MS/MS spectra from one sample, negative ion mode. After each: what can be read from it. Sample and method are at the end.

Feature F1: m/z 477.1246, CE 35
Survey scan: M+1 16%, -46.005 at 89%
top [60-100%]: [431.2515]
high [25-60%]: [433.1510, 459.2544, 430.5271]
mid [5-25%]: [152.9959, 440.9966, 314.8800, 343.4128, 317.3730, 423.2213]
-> Ion formula probably C19H25O14-. This scan alone may not settle the call. Much of the strong signal is not assigned to this ion. RT = 29.6 min

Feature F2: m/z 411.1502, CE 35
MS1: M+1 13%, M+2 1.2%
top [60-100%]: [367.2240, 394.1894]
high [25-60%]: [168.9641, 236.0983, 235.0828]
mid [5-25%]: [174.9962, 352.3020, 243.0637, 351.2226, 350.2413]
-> Ion formula probably C16H27O12-. This scan alone may not settle the call. Much of the strong signal is not assigned to this ion. RT = 30.8 min

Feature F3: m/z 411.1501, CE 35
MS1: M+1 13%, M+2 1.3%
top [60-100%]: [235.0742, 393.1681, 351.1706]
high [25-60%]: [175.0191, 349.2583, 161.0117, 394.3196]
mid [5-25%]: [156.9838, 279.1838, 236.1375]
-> Ion formula probably C16H27O12-. This scan alone may not settle the call. Much of the strong signal is not assigned to this ion. RT = 30.5 min

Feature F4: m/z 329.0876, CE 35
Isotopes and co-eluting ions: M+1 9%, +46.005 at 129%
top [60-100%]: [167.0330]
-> Ion formula probably C14H17O9-. Another ion of the same compound would help confirm this. Much of the strong signal is not assigned to this ion. RT = 31.0 min

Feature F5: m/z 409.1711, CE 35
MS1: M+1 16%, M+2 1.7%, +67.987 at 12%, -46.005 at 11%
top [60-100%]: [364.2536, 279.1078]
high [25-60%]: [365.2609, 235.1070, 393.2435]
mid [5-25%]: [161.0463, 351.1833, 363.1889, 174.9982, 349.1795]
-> Ion formula probably C17H29O11-. Much of the strong signal is not assigned to this ion. RT = 30.4 min

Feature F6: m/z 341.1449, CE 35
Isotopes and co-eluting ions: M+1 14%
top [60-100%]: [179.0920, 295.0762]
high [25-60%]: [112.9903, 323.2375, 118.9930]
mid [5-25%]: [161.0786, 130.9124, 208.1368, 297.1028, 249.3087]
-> Ion formula probably C13H25O10-. Much of the strong signal is not assigned to this ion. RT = 30.5 min

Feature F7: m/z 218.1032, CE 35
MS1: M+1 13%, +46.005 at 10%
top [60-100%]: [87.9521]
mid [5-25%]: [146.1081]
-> Ion formula probably C9H16NO5-. Much of the strong signal is not assigned to this ion. RT = 29.9 min

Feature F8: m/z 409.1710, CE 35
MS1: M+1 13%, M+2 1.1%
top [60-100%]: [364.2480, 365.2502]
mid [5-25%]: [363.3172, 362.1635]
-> Ion formula probably C17H29O11-. This scan alone may not settle the call. Much of the strong signal is not assigned to this ion. RT = 29.6 min

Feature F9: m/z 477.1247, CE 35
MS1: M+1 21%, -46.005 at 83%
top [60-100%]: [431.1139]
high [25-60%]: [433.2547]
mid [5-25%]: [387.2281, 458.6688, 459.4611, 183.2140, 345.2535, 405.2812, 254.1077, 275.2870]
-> Ion formula probably C19H25O14-. Much of the strong signal is not assigned to this ion. RT = 29.6 min

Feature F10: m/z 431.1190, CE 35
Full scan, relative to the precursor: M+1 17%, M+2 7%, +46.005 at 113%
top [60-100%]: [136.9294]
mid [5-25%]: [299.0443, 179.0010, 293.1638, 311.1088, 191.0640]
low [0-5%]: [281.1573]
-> Ion formula probably C18H23O12-. Another ion of the same compound would help confirm this. Much of the strong signal is not assigned to this ion. RT = 29.6 min

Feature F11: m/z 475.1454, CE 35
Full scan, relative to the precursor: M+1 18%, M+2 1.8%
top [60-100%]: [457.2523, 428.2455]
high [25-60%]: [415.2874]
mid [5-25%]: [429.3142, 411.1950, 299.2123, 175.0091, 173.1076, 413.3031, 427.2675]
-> Ion formula probably C20H27O13-. This scan alone may not settle the call. Much of the strong signal is not assigned to this ion. RT = 30.8 min

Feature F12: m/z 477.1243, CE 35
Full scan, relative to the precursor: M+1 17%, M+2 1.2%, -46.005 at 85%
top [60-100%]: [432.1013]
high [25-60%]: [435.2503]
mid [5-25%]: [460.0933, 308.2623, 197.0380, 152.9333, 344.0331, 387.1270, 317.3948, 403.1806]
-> Ion formula probably C19H25O14-. This scan alone may not settle the call. Much of the strong signal is not assigned to this ion. RT = 29.8 min

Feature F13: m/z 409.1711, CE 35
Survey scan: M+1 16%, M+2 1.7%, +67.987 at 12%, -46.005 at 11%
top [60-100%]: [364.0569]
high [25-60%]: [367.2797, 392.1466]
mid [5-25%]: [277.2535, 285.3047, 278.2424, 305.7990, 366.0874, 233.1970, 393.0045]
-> Ion formula probably C17H29O11-. Another ion of the same compound would help confirm this. Much of the strong signal is not assigned to this ion. RT = 30.4 min

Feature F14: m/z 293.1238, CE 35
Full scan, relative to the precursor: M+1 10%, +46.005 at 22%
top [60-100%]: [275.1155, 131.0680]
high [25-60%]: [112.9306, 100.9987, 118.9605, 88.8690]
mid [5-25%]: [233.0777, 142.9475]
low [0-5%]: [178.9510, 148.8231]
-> Ion formula probably C12H21O8-. Much of the strong signal is not assigned to this ion. RT = 30.3 min

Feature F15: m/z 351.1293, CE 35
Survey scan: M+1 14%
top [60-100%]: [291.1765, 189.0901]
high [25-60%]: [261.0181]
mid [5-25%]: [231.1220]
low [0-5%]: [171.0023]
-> Ion formula probably C14H23O10-. This scan alone may not settle the call. Much of the strong signal is not assigned to this ion. RT = 30.0 min

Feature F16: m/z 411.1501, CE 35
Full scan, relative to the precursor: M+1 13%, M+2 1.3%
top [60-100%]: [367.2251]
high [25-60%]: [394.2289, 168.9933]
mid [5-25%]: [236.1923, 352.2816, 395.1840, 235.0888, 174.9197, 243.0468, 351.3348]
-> Ion formula probably C16H27O12-. This scan alone may not settle the call. Much of the strong signal is not assigned to this ion. RT = 30.8 min

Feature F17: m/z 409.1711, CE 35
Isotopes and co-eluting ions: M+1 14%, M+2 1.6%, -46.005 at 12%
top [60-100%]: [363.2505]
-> Ion formula C17H29O11-; adduct and structure open. This scan alone may not settle the call. Much of the strong signal is not assigned to this ion. RT = 30.5 min

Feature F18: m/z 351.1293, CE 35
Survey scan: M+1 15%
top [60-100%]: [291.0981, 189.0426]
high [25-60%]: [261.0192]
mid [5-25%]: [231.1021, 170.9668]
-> Ion formula probably C14H23O10-. This scan alone may not settle the call. Much of the strong signal is not assigned to this ion. RT = 30.0 min

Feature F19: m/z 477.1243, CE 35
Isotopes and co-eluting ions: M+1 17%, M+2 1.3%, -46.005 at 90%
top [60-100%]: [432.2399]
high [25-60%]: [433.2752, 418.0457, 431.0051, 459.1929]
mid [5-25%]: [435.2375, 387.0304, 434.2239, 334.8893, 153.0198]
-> Ion formula probably C19H25O14-. This scan alone may not settle the call. Much of the strong signal is not assigned to this ion. RT = 29.7 min

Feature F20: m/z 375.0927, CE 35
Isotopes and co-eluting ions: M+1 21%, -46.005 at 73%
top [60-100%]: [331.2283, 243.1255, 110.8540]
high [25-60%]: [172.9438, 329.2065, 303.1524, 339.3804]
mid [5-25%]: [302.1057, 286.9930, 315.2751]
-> Ion formula probably C15H19O11-. This scan alone may not settle the call. Much of the strong signal is not assigned to this ion. RT = 30.9 min

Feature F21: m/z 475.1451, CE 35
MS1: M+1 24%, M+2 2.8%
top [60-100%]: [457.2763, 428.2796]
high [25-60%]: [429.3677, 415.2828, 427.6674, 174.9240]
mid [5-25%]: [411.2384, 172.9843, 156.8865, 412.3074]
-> Ion formula probably C20H27O13-. This scan alone may not settle the call. Much of the strong signal is not assigned to this ion. RT = 30.9 min

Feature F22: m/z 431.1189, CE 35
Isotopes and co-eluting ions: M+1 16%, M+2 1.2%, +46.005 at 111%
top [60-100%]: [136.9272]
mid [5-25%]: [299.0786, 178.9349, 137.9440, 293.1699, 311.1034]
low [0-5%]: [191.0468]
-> Ion formula probably C18H23O12-. Much of the strong signal is not assigned to this ion. RT = 29.8 min

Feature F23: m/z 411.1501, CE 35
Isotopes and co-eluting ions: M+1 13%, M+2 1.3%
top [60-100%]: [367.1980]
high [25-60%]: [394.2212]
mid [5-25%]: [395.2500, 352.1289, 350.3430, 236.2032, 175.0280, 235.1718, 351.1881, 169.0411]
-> Ion formula probably C16H27O12-. This scan alone may not settle the call. Much of the strong signal is not assigned to this ion. RT = 30.5 min

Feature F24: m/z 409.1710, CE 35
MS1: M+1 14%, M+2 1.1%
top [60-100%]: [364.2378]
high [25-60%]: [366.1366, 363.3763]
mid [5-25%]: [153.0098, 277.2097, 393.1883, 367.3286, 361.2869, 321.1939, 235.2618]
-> Ion formula probably C17H29O11-. Another ion of the same compound would help confirm this. Much of the strong signal is not assigned to this ion. RT = 30.5 min

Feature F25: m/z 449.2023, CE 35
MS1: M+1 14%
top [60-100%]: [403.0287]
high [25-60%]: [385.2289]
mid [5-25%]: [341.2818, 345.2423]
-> Ion formula probably C20H33O11-. This scan alone may not settle the call. Much of the strong signal is not assigned to this ion. RT = 31.1 min

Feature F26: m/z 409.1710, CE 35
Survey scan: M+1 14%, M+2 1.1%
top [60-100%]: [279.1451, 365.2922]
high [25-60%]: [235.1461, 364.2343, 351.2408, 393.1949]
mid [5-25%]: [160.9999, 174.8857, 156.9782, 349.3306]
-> Ion formula probably C17H29O11-. Another ion of the same compound would help confirm this. Much of the strong signal is not assigned to this ion. RT = 30.5 min

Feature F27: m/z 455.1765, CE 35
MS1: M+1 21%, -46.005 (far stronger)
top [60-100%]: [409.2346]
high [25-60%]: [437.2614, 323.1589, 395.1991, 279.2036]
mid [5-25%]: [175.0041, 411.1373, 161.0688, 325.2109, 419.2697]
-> Ion formula probably C18H31O13-. This scan alone may not settle the call. Much of the strong signal is not assigned to this ion. RT = 29.5 min

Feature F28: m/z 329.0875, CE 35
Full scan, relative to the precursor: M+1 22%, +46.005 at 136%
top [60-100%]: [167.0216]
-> Ion formula probably C14H17O9-. Another ion of the same compound would help confirm this. Much of the strong signal is not assigned to this ion. RT = 31.0 min

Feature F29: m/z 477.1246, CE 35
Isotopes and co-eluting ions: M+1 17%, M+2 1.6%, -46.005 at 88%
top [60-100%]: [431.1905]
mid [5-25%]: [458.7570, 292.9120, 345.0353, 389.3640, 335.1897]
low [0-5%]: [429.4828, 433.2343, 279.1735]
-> Ion formula probably C19H25O14-. This scan alone may not settle the call. Much of the strong signal is not assigned to this ion. RT = 29.7 min

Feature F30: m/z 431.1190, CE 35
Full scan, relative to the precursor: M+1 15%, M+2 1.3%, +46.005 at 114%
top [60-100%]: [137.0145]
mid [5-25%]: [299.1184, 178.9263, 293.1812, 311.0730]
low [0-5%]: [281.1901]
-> Ion formula probably C18H23O12-. Another ion of the same compound would help confirm this. Much of the strong signal is not assigned to this ion. RT = 29.7 min

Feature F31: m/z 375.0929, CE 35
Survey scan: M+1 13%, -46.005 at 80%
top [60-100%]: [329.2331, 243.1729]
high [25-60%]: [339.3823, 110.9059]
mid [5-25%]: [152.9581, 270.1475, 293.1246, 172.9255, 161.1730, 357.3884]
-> Ion formula probably C15H19O11-. This scan alone may not settle the call. Much of the strong signal is not assigned to this ion. RT = 30.9 min

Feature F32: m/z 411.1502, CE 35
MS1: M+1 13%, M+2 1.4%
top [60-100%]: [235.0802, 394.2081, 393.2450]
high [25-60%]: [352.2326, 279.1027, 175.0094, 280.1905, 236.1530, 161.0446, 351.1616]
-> Ion formula probably C16H27O12-. This scan alone may not settle the call. Much of the strong signal is not assigned to this ion. RT = 30.5 min

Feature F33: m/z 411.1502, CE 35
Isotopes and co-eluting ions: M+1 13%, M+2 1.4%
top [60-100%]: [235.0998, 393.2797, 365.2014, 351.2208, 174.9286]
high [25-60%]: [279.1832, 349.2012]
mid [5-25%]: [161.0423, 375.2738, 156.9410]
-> Ion formula probably C16H27O12-. This scan alone may not settle the call. Much of the strong signal is not assigned to this ion. RT = 30.5 min

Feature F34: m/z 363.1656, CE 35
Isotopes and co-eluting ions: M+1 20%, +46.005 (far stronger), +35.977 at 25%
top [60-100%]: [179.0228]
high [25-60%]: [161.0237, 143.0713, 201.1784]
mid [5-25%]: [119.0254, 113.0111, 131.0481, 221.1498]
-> Ion formula C16H27O9-; adduct and structure open. This scan alone may not settle the call. Much of the strong signal is not assigned to this ion. RT = 29.5 min

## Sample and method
Listed for the study as a whole: Petroselinum crispum, blank sample
MS platform: LTQ-FT (Thermo Fisher Scientific)
Sample metadata: cultivar: Paramount; organism: Petroselinum crispum; tissue: shoot; treatment: cultivation shelf grown, 34S labeled
Data set: LC-MS analysis of parsley
